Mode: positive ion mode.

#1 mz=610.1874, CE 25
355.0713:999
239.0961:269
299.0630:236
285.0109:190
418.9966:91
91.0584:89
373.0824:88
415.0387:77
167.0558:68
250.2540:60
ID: Reads as siloxane background ion. Retention 13.5 min.

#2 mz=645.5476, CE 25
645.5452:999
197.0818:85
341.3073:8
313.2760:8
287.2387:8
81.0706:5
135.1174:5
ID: Ion C39H74NaO5+, likely [M+Na]+ of C39H74O5; structure open. Retention 13.5 min.
Assigned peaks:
645.5452 C39H74NaO5+ precursor
341.3073 C21H41O3+
313.2760 C19H37O3+
287.2387 C20H31O+
197.0818 C10H13O4+
135.1174 C10H15+
81.0706 C6H9+

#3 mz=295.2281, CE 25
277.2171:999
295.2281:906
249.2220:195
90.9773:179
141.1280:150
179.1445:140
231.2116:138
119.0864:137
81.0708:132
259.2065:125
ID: Composition C18H31O3+; not identified further. Retention 13.5 min.

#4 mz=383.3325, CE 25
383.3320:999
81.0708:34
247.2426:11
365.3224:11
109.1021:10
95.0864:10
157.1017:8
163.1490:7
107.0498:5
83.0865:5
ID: [M+H]+ of C27H42O; best candidate, uncertain: 3,5-cholestadien-7-one, CC(C)CCCC(C)C1CCC2C3C(=O)C=C4C=CCCC4(C)C3CCC12C. Class: Steroids and steroid derivatives. Retention 13.5 min.
Assigned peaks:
383.3320 C27H43O+ precursor
365.3224 C27H41+ (loss of H2O)
163.1490 C12H19+
157.1017 C12H13+
109.1021 C8H13+
107.0498 C7H7O+
95.0864 C7H11+
83.0865 C6H11+
81.0708 C6H9+
Ranked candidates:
3,5-cholestadien-7-one, CC(C)CCCC(C)C1CCC2C3C(=O)C=C4C=CCCC4(C)C3CCC12C as [M+H]+ (0.51)
CC(C)CCCC(C)C1CCC2C3=CC=C4CC(=O)CCC4(C)C3CCC21C as [M+H]+ (0.13)
7-Oxocholesterol, CC(C)CCCC(C)C1CCC2C3C(=O)C=C4CC(O)CCC4(C)C3CCC12C as [M+H-H2O]+ (0.04)
CC(C)CCCC(C)C1CCC2C3C(C=O)=C4C=CCCC4(C)C3CCC12C as [M+H]+ (0.04)
other (0.28)

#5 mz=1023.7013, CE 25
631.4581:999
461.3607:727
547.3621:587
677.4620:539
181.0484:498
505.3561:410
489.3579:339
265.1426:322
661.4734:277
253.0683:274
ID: Not annotated. Retention 13.5 min.

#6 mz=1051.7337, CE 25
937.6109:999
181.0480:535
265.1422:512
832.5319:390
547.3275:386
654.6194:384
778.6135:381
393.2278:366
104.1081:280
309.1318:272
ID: By mass alone: 104.1081 C5H14NO+. Commonly read as 104.1081 (choline), though other structures fit. Retention 13.5 min.

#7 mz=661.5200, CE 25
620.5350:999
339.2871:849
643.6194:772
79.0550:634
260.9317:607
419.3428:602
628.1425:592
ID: Composition C39H74KO5+; not identified further. Another ion of the same compound would help confirm this. Retention 13.6 min.

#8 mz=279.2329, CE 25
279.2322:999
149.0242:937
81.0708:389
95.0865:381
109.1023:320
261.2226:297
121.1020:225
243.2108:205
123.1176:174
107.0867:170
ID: Composition C18H31O2+; not identified further. Class: Fatty Acyls. Retention 13.6 min.
Assigned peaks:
279.2322 C18H31O2+ precursor
261.2226 C18H29O+ (loss of H2O)
123.1176 C9H15+ (loss of C9H16O2)
121.1020 C9H13+ (loss of C9H18O2)
109.1023 C8H13+ (loss of C10H18O2)
107.0867 C8H11+ (loss of C10H20O2)
95.0865 C7H11+ (loss of C11H20O2)
81.0708 C6H9+ (loss of C12H22O2)

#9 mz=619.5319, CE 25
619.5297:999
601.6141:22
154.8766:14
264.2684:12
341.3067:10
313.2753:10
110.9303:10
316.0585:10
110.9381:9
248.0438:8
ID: Composition C37H72NaO5+; not identified further. This scan alone may not settle the call. Retention 13.6 min.

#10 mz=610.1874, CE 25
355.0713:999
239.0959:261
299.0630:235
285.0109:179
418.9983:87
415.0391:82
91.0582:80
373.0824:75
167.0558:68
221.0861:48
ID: Reads as siloxane background ion. Retention 13.6 min.

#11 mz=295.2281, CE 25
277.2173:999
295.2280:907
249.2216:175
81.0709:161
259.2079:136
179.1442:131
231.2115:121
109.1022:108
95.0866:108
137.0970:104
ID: Ion C18H31O3+, likely [M+H]+ of C18H30O3; structure open. Retention 13.6 min.

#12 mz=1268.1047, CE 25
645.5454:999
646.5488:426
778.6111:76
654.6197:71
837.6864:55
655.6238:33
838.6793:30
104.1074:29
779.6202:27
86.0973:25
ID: Tentative composition C78H148NaO10+. This scan alone may not settle the call. Some main peaks are unassigned, so the spectrum may be mixed. Retention 13.6 min.

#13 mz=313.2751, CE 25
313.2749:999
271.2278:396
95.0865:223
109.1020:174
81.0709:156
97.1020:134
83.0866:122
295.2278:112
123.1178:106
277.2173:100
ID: Composition C19H37O3+; not identified further. May be an in-source fragment. Retention 13.6 min.
Assigned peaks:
313.2749 C19H37O3+ precursor
123.1178 C9H15+ (loss of C10H22O3)
109.1020 C8H13+
97.1020 C7H13+
95.0865 C7H11+
83.0866 C6H11+
81.0709 C6H9+

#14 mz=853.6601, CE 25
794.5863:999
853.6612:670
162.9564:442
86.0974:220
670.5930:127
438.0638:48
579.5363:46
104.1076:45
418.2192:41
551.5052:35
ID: Tentatively the lipid SM 42:1;O2 (C47H95N2O6P, [M+K]+). Another ion of the same compound would help confirm this. Retention 13.6 min.
Assigned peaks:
853.6612 C47H95KN2O6P+ precursor
794.5863 C44H86KNO6P+ (loss of C3H9N)
104.1076 C5H14NO+
86.0974 C5H12N+

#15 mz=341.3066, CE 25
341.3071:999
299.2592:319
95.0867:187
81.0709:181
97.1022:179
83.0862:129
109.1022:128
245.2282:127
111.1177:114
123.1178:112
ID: Composition C21H41O3+; not identified further. Retention 13.7 min.
Assigned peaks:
341.3071 C21H41O3+ precursor
245.2282 C18H29+ (loss of C3H12O3)
123.1178 C9H15+
111.1177 C8H15+
109.1022 C8H13+
97.1022 C7H13+
95.0867 C7H11+
83.0862 C6H11+
81.0709 C6H9+

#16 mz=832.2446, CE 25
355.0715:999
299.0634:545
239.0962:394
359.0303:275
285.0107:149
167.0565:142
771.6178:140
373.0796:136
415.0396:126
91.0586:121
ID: Reads as siloxane background ion. Retention 13.7 min.

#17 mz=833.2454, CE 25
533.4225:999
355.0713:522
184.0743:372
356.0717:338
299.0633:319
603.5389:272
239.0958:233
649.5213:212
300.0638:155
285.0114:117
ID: No annotation. Retention 13.7 min.

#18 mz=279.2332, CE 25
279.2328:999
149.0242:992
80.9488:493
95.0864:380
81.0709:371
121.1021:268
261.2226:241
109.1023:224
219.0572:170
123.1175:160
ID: Composition C18H31O2+; not identified further. Class: Fatty Acyls. The spectrum may be mixed. Retention 13.7 min.
Assigned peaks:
279.2328 C18H31O2+ precursor
261.2226 C18H29O+ (loss of H2O)
123.1175 C9H15+ (loss of C9H16O2)
121.1021 C9H13+ (loss of C9H18O2)
109.1023 C8H13+ (loss of C10H18O2)
95.0864 C7H11+ (loss of C11H20O2)
81.0709 C6H9+ (loss of C12H22O2)

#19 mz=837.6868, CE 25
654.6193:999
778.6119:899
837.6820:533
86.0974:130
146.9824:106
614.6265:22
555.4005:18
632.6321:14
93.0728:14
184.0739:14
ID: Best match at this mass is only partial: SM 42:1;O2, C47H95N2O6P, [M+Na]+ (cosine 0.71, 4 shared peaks). By mass alone: 86.0974 C5H12N+. Retention 13.7 min.

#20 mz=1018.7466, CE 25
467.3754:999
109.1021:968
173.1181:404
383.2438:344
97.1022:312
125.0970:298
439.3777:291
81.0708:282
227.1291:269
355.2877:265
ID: By mass alone: 125.0970 C8H13O+, 109.1021 C8H13+, 97.1022 C7H13+, 81.0708 C6H9+. Retention 13.7 min.

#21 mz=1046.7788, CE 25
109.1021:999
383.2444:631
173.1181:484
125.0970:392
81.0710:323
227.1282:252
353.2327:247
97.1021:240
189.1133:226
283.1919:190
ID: By mass alone: 125.0970 C8H13O+, 109.1021 C8H13+, 97.1021 C7H13+, 81.0710 C6H9+. Retention 13.7 min.

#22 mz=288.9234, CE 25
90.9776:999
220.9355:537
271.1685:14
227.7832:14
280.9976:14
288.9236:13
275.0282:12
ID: Reads as inorganic or metal-containing ion. This scan alone may not settle the call. Retention 13.7 min.

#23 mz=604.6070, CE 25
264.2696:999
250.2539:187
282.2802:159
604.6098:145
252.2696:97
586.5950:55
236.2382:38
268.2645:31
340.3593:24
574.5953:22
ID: Composition C40H78NO2+; not identified further. Retention 13.7 min.

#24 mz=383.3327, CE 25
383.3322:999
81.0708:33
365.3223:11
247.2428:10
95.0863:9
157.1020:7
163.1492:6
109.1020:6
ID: [M+H]+ of C27H42O; best candidate, uncertain: 3,5-cholestadien-7-one, CC(C)CCCC(C)C1CCC2C3C(=O)C=C4C=CCCC4(C)C3CCC12C. Class: Steroids and steroid derivatives. Retention 13.7 min.
Assigned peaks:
383.3322 C27H43O+ precursor
365.3223 C27H41+ (loss of H2O)
163.1492 C12H19+
157.1020 C12H13+
109.1020 C8H13+
95.0863 C7H11+
81.0708 C6H9+
Ranked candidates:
3,5-cholestadien-7-one, CC(C)CCCC(C)C1CCC2C3C(=O)C=C4C=CCCC4(C)C3CCC12C as [M+H]+ (0.51)
CC(C)CCCC(C)C1CCC2C3=CC=C4CC(=O)CCC4(C)C3CCC21C as [M+H]+ (0.13)
7-Oxocholesterol, CC(C)CCCC(C)C1CCC2C3C(=O)C=C4CC(O)CCC4(C)C3CCC12C as [M+H-H2O]+ (0.04)
CC(C)CCCC(C)C1CCC2C3C(C=O)=C4C=CCCC4(C)C3CCC12C as [M+H]+ (0.04)
other (0.28)

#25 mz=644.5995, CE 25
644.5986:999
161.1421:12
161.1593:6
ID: Tentatively the lipid Cer 40:1;O2 (C40H79NO3, [M+Na]+). This scan alone may not settle the call. Retention 13.7 min.

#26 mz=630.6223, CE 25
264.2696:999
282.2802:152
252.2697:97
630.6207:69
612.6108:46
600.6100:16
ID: Composition C42H80NO2+; not identified further. Retention 13.7 min.

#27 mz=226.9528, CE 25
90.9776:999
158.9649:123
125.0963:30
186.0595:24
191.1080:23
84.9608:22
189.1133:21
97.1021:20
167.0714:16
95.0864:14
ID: Likely salt cluster ion: C3HO4F3Na3+. Retention 13.7 min.

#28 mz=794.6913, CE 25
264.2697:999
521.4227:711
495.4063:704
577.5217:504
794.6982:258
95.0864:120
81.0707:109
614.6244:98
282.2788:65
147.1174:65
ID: Likely the lipid HexCer 42:1;O2 (C48H93NO8, [M+H-H2O]+). Retention 13.7 min.
Assigned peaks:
794.6982 C48H92NO7+ precursor
577.5217 C37H69O4+
521.4227 C32H57O5+
264.2697 C18H34N+
147.1174 C11H15+
95.0864 C7H11+
81.0707 C6H9+

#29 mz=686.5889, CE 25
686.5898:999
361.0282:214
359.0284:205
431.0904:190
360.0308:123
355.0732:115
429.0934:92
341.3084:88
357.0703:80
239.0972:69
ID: Composition C42H81KNO3+; not identified further. Another ion of the same compound would help confirm this. Retention 13.7 min.

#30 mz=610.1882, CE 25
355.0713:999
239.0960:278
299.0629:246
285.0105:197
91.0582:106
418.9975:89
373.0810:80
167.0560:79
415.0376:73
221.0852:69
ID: Reads as siloxane background ion. Retention 13.7 min.

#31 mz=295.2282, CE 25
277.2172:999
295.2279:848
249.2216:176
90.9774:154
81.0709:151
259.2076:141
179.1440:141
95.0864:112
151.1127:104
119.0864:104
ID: Ion C18H31O3+, likely [M+H]+ of C18H30O3; structure open. Retention 13.8 min.

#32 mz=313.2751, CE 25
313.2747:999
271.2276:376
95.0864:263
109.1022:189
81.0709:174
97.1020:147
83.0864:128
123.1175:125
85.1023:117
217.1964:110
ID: Composition C19H37O3+; not identified further. Retention 13.8 min.
Assigned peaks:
313.2747 C19H37O3+ precursor
217.1964 C16H25+ (loss of C3H12O3)
123.1175 C9H15+ (loss of C10H22O3)
109.1022 C8H13+
97.1020 C7H13+
95.0864 C7H11+
85.1023 C6H13+
83.0864 C6H11+
81.0709 C6H9+

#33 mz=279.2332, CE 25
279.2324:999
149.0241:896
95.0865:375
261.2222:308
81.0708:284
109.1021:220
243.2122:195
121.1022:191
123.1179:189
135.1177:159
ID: Composition C18H31O2+; not identified further. Class: Fatty Acyls. The spectrum may be mixed. Retention 13.8 min.
Assigned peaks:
279.2324 C18H31O2+ precursor
243.2122 C18H27+ (loss of 2 H2O)
135.1177 C10H15+ (loss of C8H16O2)
123.1179 C9H15+ (loss of C9H16O2)
121.1022 C9H13+ (loss of C9H18O2)
109.1021 C8H13+ (loss of C10H18O2)
95.0865 C7H11+ (loss of C11H20O2)
81.0708 C6H9+ (loss of C12H22O2)

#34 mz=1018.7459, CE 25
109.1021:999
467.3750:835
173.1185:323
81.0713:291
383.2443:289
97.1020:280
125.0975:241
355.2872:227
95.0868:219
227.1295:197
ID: By mass alone: 173.1185 C9H17O3+, 125.0975 C8H13O+, 109.1021 C8H13+, 97.1020 C7H13+, 95.0868 C7H11+, 81.0713 C6H9+. Retention 13.8 min.

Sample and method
Acquired on: Thermo Q Exactive Plus Orbitrap
Study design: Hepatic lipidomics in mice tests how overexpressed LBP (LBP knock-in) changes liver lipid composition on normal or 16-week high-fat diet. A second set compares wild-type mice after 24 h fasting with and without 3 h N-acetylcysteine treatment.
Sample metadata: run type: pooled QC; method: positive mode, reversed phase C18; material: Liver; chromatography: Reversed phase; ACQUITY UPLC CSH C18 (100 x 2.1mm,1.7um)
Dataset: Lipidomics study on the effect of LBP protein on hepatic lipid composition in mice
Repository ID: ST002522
